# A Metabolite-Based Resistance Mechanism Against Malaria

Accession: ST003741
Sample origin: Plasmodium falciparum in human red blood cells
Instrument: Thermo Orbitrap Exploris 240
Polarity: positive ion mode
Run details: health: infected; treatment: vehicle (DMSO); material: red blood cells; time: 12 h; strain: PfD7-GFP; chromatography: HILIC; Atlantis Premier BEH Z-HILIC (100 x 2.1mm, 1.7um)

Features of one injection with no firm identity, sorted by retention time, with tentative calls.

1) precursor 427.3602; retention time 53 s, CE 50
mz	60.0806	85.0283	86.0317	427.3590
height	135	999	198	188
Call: Composition C25H48NO4+; not identified further. Likely class: Fatty Acyls. The selected precursor is its M+1 isotope peak. Estimated probability 0.97.

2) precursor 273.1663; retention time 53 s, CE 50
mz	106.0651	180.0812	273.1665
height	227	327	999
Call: Composition C12H26NaO5+; not identified further. This ion alone may not settle the call.

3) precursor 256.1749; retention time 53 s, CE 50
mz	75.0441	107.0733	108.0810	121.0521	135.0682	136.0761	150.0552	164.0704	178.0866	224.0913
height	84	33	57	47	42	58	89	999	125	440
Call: Composition C10H26NO6+; not identified further. A better scan would help confirm this. Some main peaks are unassigned, so the spectrum may be mixed. The spectrum may be mixed.

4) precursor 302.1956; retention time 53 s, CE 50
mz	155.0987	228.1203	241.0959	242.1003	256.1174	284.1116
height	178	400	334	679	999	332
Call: Tentative composition C15H28NO5+. A better scan would help confirm this. Some main peaks are unassigned, so the spectrum may be mixed. The spectrum may be mixed.

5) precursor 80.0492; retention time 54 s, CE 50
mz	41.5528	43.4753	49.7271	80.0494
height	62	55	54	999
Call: Composition C5H6N+; not identified further. May be an in-source fragment.

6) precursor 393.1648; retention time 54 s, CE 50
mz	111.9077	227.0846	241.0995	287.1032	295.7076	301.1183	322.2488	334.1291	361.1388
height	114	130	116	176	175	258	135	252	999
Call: Tentative composition C19H25N2O7+. Estimated probability 0.50.
Annotated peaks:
m/z 361.1388 C18H21N2O6+ loss of CH4O
m/z 334.1291 C17H20NO6+ loss of C2H5NO
m/z 301.1183 C16H17N2O4+ loss of C3H8O3
m/z 287.1032 C15H15N2O4+ loss of C4H10O3
m/z 227.0846 C18H11+ loss of CH14N2O7

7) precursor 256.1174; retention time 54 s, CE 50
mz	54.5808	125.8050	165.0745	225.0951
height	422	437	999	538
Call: Composition C12H18NO5+; not identified further. A better scan would help confirm this. Some main peaks are unassigned, so the spectrum may be mixed.

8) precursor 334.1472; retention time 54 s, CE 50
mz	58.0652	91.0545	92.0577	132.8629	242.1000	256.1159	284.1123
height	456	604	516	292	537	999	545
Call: Tentative composition C17H21N2O5+. The selected precursor is its M+1 isotope peak.

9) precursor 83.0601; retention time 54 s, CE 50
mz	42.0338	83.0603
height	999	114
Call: Composition C4H7N2+; not identified further. A better scan would help confirm this. Estimated probability 0.97.
Annotated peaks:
m/z 83.0603 precursor
m/z 42.0338 C2H4N+ loss of C2H3N

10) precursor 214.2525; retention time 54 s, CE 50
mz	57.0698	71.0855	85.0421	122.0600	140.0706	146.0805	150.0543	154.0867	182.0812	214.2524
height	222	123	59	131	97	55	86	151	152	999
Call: Composition C14H32N+; not identified further.

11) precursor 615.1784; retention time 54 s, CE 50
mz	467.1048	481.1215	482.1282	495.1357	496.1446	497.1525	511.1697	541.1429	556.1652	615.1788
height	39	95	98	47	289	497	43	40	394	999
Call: Unassigned.

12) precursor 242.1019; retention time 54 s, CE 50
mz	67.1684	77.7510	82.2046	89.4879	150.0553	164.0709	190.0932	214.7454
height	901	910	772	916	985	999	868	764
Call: Composition C11H16NO5+; not identified further. Some main peaks are unassigned, so the spectrum may be mixed.

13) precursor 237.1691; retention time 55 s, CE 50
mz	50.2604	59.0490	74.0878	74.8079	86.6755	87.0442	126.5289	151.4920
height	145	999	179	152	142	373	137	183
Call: Composition C11H25O5+; not identified further. Estimated probability 0.97.
Annotated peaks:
m/z 87.0442 C4H7O2+ loss of C7H18O3
m/z 59.0490 C3H7O+ loss of C8H18O4

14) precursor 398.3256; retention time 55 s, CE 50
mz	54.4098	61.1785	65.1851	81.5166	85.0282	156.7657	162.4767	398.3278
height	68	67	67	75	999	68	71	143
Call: Composition C23H44NO4+; not identified further. A better scan would help confirm this. Estimated probability 0.91.
Annotated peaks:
m/z 398.3278 precursor
m/z 85.0282 C4H5O2+

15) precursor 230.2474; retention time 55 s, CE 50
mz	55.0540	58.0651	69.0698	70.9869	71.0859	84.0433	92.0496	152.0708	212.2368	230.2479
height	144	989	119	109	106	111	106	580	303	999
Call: Ion C14H32NO+, likely [M+H]+ of C14H31NO; structure open. Estimated probability 0.86.
Annotated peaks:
m/z 230.2479 precursor
m/z 212.2368 C14H30N+ loss of H2O
m/z 71.0859 C5H11+ loss of C9H21NO
m/z 69.0698 C5H9+ loss of C9H23NO
m/z 58.0651 C3H8N+ loss of C11H24O
m/z 55.0540 C4H7+ loss of C10H25NO

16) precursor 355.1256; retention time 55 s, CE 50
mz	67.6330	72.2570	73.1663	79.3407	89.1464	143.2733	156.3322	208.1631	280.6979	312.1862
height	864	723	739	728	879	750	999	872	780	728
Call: Tentative composition C17H20N2NaO5+. This ion alone may not settle the call. Some main peaks are unassigned, so the spectrum may be mixed.

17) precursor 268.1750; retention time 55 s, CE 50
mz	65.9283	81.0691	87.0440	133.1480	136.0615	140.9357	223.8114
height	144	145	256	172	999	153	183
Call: Composition C11H26NO6+; not identified further. A better scan would help confirm this.

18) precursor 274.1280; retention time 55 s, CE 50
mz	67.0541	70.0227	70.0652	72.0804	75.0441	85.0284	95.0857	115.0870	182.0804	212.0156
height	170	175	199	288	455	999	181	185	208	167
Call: Tentative composition C12H20NO6+. Estimated probability 0.80.
Annotated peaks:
m/z 182.0804 C9H12NO3+ loss of C3H8O3
m/z 95.0857 C7H11+ loss of C5H9NO6
m/z 85.0284 C4H5O2+ loss of C8H15NO4
m/z 75.0441 C3H7O2+ loss of C9H13NO4
m/z 72.0804 C4H10N+
m/z 70.0652 C4H8N+
m/z 67.0541 C5H7+

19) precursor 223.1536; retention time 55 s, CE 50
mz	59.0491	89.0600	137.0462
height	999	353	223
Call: Ion C10H23O5+, likely [M+H]+ of C10H22O5; structure open. Estimated probability 0.77.
Ranked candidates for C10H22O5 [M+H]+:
Tetraglyme, COCCOCCOCCOCCOC: 15%
CCC(CO)(CO)COCC(O)CCO (in silico): 3%
not listed: 82%
Annotated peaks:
m/z 89.0600 C4H9O2+ loss of C6H14O3
m/z 59.0491 C3H7O+ loss of C7H16O4

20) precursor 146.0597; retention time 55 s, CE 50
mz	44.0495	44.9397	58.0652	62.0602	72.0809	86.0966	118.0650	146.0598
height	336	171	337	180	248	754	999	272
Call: Composition C9H8NO+; not identified further.

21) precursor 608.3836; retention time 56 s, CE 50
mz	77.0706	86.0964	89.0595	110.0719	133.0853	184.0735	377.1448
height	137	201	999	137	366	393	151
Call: By mass alone: 89.0595 C4H9O2+, 86.0964 C5H12N+, 77.0706 C2H9N2O+.

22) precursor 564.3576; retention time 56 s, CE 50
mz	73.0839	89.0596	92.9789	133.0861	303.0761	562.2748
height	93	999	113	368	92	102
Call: Likely dodecaethylene glycol, OCCOCCOCCOCCOCCOCCOCCOCCOCCOCCOCCOCCO (C24H50O13, [M+NH4]+). Likely class: Organooxygen compounds. Estimated probability 0.77.
Ranked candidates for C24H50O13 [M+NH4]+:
dodecaethylene glycol, OCCOCCOCCOCCOCCOCCOCCOCCOCCOCCOCCOCCO: 77%
not listed: 23%
Annotated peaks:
m/z 133.0861 C6H13O3+ (piece *CCOCCOCCO)
m/z 89.0596 C4H9O2+ (piece *CCOCCO)

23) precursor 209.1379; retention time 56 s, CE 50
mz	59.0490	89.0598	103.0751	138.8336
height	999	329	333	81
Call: Likely COCCOCCOCCOCCO (C9H20O5, [M+H]+). Likely class: Organooxygen compounds. Estimated probability 0.79.
Ranked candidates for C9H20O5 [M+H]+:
COCCOCCOCCOCCO: 79%
not listed: 21%
Annotated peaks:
m/z 103.0751 C5H11O2+ (piece *CCOCCOC)
m/z 89.0598 C4H9O2+ loss of C5H12O3
m/z 59.0490 C3H7O+ loss of C6H14O4

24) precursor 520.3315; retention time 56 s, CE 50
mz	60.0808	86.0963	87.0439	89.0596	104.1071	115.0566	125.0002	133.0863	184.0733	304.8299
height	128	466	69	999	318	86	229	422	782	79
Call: By mass alone: 104.1071 C5H14NO+, 89.0596 C4H9O2+, 87.0439 C4H7O2+, 86.0963 C5H12N+, 60.0808 C3H10N+.

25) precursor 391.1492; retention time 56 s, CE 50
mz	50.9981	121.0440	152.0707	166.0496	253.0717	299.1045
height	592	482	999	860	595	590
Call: Composition C19H23N2O7+; not identified further. A better scan would help confirm this.

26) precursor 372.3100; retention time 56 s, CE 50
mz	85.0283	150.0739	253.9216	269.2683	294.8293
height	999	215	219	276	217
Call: Tentative composition C21H42NO4+. Likely class: Fatty Acyls. Estimated probability 0.72. The spectrum may be mixed.
Annotated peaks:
m/z 85.0283 C4H5O2+

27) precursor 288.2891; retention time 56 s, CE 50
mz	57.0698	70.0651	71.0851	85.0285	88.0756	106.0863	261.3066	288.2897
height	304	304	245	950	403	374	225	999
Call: Composition C17H38NO2+; not identified further. Likely class: Fatty Acyls. Estimated probability 1.00. The spectrum may be mixed.
Annotated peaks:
m/z 288.2897 precursor
m/z 71.0851 C5H11+
m/z 57.0698 C4H9+

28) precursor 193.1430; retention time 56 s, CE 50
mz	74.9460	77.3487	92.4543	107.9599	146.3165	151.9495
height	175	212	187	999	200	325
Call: Composition C9H21O4+; not identified further. A better scan would help confirm this. Some main peaks are unassigned, so the spectrum may be mixed.

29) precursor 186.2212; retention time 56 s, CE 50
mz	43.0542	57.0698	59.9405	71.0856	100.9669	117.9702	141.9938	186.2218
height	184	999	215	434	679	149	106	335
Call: Tentative composition C12H28N+. Estimated probability 0.88.
Annotated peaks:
m/z 186.2218 precursor
m/z 71.0856 C5H11+ loss of C7H17N
m/z 57.0698 C4H9+ loss of C8H19N
m/z 43.0542 C3H7+ loss of C9H21N

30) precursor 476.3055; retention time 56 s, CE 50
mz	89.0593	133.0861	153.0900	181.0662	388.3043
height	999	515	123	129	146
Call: Likely decaethylene glycol, OCCOCCOCCOCCOCCOCCOCCOCCOCCOCCO (C20H42O11, [M+NH4]+). Likely class: Organooxygen compounds. Estimated probability 0.83.
Ranked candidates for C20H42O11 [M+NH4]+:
decaethylene glycol, OCCOCCOCCOCCOCCOCCOCCOCCOCCOCCO: 83%
not listed: 17%
Annotated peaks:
m/z 153.0900 C9H13O2+
m/z 133.0861 C6H13O3+ (piece *CCOCCOCCO)
m/z 89.0593 C4H9O2+ (piece *CCOCCO)

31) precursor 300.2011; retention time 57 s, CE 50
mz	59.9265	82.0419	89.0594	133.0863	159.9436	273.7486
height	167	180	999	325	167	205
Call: Tentatively Hexaethylene glycol, OCCOCCOCCOCCOCCOCCO (C12H26O7, [M+NH4]+). Estimated probability 0.61.
Ranked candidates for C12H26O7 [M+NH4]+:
Hexaethylene glycol, OCCOCCOCCOCCOCCOCCO: 61%
not listed: 39%
Annotated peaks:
m/z 133.0863 C6H13O3+ loss of C6H17NO4
m/z 89.0594 C4H9O2+

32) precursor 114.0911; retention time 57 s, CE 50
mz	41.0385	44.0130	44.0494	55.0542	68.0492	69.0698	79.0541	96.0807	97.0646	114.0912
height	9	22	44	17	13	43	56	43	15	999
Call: Likely Caprolactam, OC1=NCCCCC1 (C6H11NO, [M+H]+). Likely class: Lactams. Estimated probability 0.80.
Ranked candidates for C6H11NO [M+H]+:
Caprolactam, OC1=NCCCCC1: 80%
Cyclohexanone oxime, ON=C1CCCCC1: 9%
not listed: 11%
Annotated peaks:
m/z 114.0912 precursor
m/z 97.0646 C6H9O+ loss of NH3
m/z 96.0807 C6H10N+ loss of H2O
m/z 79.0541 C6H7+ loss of H2O + NH3
m/z 69.0698 C5H9+ loss of CH3NO
m/z 68.0492 C4H6N+ loss of C2H6O
m/z 55.0542 C4H7+ loss of C2H5NO
m/z 44.0494 C2H6N+ loss of C4H6O
m/z 44.0130 CH2NO+ loss of C5H10
m/z 41.0385 C3H5+ loss of C3H7NO

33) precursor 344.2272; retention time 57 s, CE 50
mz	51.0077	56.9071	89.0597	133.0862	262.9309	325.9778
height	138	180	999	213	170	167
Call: Tentatively heptaethylene glycol, OCCOCCOCCOCCOCCOCCOCCO (C14H30O8, [M+NH4]+). Estimated probability 0.69.
Ranked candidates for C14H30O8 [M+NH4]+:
heptaethylene glycol, OCCOCCOCCOCCOCCOCCOCCO: 69%
not listed: 31%
Annotated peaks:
m/z 133.0862 C6H13O3+
m/z 89.0597 C4H9O2+
m/z 51.0077 H3O3+

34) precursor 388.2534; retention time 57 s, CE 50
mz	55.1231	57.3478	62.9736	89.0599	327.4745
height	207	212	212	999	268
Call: Likely Octaethylene glycol, OCCOCCOCCOCCOCCOCCOCCOCCO (C16H34O9, [M+NH4]+). Likely class: Organooxygen compounds. A better scan would help confirm this. Estimated probability 0.85.
Ranked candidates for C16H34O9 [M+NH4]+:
Octaethylene glycol, OCCOCCOCCOCCOCCOCCOCCOCCO: 85%
not listed: 15%
Annotated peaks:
m/z 89.0599 C4H9O2+ (piece *CCOCCO)
